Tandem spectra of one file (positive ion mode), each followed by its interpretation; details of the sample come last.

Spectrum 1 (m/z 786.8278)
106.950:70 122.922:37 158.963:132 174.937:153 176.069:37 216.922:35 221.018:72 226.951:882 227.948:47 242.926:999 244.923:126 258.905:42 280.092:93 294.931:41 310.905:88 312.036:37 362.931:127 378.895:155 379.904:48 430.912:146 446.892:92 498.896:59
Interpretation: Likely salt cluster ion: C11H7O18F6Na9K+. Eluted at 0.5 min.

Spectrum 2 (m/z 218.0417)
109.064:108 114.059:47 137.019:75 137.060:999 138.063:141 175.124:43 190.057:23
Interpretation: C9H9NNaO4+; most likely C9H9NO4 as [M+Na]+. No structure assigned. Another ion of the same compound would help confirm this. Eluted at 0.9 min.
Peaks:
m/z 109.064 C7H9O+
m/z 137.060 C8H9O2+ loss of CNNaO2

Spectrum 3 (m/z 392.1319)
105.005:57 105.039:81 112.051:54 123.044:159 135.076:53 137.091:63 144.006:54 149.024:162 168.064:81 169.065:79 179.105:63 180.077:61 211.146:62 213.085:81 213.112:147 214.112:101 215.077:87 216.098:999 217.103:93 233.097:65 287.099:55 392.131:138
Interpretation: C17H23NNaO8+; most likely C17H23NO8 as [M+Na]+. No structure assigned. Another ion of the same compound would help confirm this. Eluted at 1.5 min.
Peaks:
m/z 123.044 C7H7O2+
m/z 149.024 C8H5O3+
m/z 169.065 C12H9O+
m/z 179.105 C9H16NaO2+
m/z 180.077 C11H11NNa+
m/z 213.112 C11H17O4+
m/z 215.077 C6H15O8+
m/z 216.098 C11H15NNaO2+
m/z 392.131 C17H23NNaO8+ precursor

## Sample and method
Source given for the study: animalia
Instrument: maXis
Preparation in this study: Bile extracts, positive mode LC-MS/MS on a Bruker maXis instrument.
Method: positive mode LC-MS/MS, maXis
Material: bile
Project: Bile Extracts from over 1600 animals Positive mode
Keywords: Bile Acids, Animals, Bile Salts
Accession: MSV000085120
